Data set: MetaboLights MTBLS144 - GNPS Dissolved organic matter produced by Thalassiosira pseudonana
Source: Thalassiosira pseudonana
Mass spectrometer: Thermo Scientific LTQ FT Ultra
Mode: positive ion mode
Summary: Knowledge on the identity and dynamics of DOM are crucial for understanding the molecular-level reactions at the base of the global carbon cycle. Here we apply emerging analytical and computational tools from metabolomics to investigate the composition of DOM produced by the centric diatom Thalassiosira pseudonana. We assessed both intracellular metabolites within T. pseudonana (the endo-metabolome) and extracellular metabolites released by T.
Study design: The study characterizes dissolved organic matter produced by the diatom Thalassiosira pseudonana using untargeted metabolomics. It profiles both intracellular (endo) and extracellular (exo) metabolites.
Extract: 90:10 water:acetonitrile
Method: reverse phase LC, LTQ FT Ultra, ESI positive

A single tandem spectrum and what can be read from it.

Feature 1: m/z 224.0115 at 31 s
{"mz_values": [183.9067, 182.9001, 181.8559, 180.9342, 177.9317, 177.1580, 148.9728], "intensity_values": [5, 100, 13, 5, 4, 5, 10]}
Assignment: Reads as inorganic or metal-containing ion.
